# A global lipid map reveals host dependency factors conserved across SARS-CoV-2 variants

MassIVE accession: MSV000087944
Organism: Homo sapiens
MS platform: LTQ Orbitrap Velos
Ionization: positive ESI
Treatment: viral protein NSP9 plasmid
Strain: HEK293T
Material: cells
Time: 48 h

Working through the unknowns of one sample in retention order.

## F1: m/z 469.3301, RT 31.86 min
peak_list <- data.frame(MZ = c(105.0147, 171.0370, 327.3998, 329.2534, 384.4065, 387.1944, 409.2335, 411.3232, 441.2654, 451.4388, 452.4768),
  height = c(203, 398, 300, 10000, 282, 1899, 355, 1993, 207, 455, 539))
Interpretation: Composition C28H46NaO4+; not identified further. A better scan would help confirm this. Much of the strong signal is not assigned to this ion.

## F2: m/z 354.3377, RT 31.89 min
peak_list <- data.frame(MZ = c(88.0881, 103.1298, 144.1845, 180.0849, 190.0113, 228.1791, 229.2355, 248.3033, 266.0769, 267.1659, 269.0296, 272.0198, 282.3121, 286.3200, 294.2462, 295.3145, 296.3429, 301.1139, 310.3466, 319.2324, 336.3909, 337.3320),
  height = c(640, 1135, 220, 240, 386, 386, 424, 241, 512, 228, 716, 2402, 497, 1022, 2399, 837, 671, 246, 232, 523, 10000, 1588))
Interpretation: Tentative composition C22H44NO2+. Much of the strong signal is not assigned to this ion.

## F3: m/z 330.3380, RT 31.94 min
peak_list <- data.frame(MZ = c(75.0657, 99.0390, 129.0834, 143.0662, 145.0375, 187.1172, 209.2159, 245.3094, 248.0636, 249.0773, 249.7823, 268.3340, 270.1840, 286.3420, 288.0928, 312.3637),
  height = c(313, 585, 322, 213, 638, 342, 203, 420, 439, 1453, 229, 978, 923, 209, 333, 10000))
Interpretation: Composition C20H44NO2+; not identified further. A better scan would help confirm this. Much of the strong signal is not assigned to this ion.

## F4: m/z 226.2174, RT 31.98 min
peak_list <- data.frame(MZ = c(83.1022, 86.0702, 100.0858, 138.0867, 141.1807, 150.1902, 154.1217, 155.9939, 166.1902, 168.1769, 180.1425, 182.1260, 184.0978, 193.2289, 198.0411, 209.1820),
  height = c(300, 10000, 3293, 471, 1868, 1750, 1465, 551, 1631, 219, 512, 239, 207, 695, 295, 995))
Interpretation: Composition C14H28NO+; not identified further. A better scan would help confirm this. Much of the strong signal is not assigned to this ion.

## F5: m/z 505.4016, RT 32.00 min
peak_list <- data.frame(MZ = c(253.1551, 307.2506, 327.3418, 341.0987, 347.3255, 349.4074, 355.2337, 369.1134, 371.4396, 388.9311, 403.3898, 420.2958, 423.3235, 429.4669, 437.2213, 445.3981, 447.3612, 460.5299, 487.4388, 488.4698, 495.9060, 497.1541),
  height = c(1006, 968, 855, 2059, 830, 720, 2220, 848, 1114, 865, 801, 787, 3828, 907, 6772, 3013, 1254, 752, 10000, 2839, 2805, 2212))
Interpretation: Tentative composition C30H53N2O4+. A better scan would help confirm this. Much of the strong signal is not assigned to this ion.

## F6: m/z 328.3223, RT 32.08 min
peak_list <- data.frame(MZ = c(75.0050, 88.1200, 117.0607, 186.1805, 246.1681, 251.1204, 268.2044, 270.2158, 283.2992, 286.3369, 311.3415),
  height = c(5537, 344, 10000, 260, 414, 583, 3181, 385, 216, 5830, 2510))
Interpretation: Tentative composition C20H42NO2+. A better scan would help confirm this. Much of the strong signal is not assigned to this ion.

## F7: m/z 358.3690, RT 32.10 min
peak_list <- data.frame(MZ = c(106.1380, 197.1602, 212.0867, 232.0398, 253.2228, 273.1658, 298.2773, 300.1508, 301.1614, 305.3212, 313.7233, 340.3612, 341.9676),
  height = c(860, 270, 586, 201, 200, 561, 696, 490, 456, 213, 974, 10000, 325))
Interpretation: Tentative composition C22H48NO2+.

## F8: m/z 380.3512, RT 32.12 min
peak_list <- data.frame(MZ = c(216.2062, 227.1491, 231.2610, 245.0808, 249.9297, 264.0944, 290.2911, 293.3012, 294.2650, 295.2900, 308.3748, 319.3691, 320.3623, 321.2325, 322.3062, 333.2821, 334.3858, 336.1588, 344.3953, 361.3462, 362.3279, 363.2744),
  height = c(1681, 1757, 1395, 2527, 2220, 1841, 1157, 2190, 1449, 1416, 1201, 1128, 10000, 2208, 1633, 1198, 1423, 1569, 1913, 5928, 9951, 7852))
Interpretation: Tentative composition C22H47NNaO2+. Another ion of the same compound would help confirm this. Much of the strong signal is not assigned to this ion.

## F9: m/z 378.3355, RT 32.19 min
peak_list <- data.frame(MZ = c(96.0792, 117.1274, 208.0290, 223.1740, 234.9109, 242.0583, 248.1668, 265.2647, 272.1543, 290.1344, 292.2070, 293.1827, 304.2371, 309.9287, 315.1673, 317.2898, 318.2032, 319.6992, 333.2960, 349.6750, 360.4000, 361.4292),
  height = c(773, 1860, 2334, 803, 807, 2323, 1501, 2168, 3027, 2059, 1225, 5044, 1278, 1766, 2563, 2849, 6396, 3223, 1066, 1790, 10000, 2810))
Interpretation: Tentative composition C22H45NNaO2+. Another ion of the same compound would help confirm this. Much of the strong signal is not assigned to this ion.

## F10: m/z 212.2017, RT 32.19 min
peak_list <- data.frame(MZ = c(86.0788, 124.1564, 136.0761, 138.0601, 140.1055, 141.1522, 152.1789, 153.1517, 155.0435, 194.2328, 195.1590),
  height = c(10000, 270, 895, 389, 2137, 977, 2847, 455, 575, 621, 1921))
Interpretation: Tentative composition C13H26NO+. A better scan would help confirm this. Much of the strong signal is not assigned to this ion.

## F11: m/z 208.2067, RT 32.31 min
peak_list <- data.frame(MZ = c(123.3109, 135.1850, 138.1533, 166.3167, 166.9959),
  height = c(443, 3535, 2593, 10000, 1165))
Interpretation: Tentative composition C14H26N+. A better scan would help confirm this. Much of the strong signal is not assigned to this ion.

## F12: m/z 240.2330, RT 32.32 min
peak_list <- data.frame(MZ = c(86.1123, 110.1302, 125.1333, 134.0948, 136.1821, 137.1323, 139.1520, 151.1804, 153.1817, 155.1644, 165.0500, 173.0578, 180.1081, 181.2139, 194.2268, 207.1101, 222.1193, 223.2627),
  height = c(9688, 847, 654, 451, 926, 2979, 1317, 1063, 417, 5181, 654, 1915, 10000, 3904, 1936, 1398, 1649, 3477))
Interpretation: Tentative composition C15H30NO+. A better scan would help confirm this. Much of the strong signal is not assigned to this ion.

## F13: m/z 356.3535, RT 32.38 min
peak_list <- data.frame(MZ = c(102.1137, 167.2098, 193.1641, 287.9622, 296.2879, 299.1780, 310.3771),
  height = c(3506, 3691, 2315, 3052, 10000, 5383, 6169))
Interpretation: Tentative composition C22H46NO2+.

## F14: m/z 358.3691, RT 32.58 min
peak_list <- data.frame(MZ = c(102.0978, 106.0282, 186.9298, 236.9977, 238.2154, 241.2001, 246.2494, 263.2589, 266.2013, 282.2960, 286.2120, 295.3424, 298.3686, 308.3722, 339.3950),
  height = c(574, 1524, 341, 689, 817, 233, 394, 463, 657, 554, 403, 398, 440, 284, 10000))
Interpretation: Tentative composition C22H48NO2+.

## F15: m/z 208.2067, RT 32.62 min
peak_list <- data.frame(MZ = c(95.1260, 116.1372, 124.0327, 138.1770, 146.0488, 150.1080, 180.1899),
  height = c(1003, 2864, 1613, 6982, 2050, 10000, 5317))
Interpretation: Tentative composition C14H26N+. A better scan would help confirm this. Much of the strong signal is not assigned to this ion.

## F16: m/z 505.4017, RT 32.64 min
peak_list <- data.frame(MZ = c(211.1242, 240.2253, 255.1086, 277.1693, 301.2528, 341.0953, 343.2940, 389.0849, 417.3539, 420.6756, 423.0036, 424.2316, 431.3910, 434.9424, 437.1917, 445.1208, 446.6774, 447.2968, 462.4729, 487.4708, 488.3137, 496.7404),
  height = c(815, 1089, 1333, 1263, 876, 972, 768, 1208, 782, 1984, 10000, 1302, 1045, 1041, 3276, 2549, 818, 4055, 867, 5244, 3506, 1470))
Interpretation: Tentative composition C30H53N2O4+. A better scan would help confirm this. Much of the strong signal is not assigned to this ion.

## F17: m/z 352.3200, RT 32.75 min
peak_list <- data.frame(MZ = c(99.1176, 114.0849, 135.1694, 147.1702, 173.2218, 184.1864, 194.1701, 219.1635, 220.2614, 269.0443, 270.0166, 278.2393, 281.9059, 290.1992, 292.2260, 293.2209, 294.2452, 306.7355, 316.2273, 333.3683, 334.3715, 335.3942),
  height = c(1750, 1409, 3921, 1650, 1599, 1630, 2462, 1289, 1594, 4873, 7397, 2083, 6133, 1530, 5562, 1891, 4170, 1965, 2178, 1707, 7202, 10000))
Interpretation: Tentative composition C20H43NNaO2+. Another ion of the same compound would help confirm this. Much of the strong signal is not assigned to this ion.

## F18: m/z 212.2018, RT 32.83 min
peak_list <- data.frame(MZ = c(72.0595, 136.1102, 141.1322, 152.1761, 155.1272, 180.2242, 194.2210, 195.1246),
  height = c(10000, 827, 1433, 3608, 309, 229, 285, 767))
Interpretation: Composition C13H26NO+; not identified further. A better scan would help confirm this. Much of the strong signal is not assigned to this ion.

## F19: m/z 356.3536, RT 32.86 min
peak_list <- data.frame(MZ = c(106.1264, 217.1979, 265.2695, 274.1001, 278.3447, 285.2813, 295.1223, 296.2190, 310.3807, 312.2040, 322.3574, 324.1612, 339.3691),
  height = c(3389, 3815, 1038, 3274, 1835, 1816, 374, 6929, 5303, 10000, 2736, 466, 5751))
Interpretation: Tentative composition C22H46NO2+. Much of the strong signal is not assigned to this ion.

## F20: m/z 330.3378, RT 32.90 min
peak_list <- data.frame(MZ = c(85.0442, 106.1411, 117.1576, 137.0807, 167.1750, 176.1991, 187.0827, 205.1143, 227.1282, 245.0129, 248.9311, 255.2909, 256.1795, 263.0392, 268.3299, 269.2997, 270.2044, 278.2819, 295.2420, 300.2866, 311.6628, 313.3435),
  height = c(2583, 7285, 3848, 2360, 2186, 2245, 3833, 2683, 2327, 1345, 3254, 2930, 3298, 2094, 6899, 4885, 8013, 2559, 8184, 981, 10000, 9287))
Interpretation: Tentative composition C20H44NO2+. Much of the strong signal is not assigned to this ion.

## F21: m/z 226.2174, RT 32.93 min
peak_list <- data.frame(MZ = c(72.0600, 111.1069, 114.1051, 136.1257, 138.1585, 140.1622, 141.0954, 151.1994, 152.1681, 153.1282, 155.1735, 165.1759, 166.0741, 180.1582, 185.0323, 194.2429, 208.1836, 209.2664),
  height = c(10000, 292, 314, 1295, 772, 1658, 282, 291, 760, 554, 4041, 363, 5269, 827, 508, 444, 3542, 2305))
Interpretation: Tentative composition C14H28NO+. A better scan would help confirm this. Much of the strong signal is not assigned to this ion.

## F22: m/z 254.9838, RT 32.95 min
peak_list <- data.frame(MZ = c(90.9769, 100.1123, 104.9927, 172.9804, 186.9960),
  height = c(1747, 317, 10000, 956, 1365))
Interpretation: Probably not a sample metabolite as such: salt cluster ion, C5H7O6Na4+.
